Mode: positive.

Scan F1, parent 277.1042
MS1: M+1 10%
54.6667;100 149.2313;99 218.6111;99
Ion formula probably C10H22KO6+. This ion alone may not settle the call. Much of the strong signal is not assigned to this ion. Eluted at 7.5 min. Collision energy 50.

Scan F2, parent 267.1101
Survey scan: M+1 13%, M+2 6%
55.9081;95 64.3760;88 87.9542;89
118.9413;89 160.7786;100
Composition C11H20KN2O3+; not identified further. This ion alone may not settle the call. Much of the strong signal is not assigned to this ion. Eluted at 7.5 min. Collision energy 50.

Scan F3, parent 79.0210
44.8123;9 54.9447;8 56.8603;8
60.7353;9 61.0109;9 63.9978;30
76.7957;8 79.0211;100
Ion C2H7OS+, likely [M+H]+ of C2H6OS; structure open. Eluted at 7.6 min. Collision energy 50.

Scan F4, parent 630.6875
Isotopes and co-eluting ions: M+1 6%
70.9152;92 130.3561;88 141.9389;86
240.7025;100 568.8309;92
Likely inorganic or metal-containing ion. A better scan would help confirm this. Estimated probability 0.78. Eluted at 7.6 min. Collision energy 50.

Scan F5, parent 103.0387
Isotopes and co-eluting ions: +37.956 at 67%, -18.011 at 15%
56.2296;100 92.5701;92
Composition C4H7O3+; not identified further. Possibly formed in the source. Much of the strong signal is not assigned to this ion. Eluted at 7.5 min. Collision energy 50.

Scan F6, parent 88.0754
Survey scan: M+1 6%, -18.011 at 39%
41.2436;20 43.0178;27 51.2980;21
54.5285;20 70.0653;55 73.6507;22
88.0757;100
Ion C4H10NO+, likely [M+H]+ of C4H9NO; structure open. Eluted at 7.6 min. Collision energy 50.

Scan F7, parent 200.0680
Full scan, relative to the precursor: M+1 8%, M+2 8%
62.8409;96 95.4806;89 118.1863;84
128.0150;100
Composition C7H15KNO3+; not identified further. This ion alone may not settle the call. Much of the strong signal is not assigned to this ion. Eluted at 7.6 min. Collision energy 50.

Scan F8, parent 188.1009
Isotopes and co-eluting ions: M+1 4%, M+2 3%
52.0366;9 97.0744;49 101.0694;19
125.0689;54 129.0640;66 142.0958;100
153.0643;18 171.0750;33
Neutral losses: NH3 to 171.0750, H2O + NH3 to 153.0643, CH2O2 to 142.0958. Eluted at 7.5 min. Collision energy 50.

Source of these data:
Source: Homo sapiens (uninfected)
Instrument: Thermo Orbitrap Exploris 240
This injection: health: uninfected; material: red blood cells; time: 8 h; dose: 41 µM; chromatography: HILIC; Atlantis Premier BEH Z-HILIC (100 x 2.1mm, 1.7um)
Project: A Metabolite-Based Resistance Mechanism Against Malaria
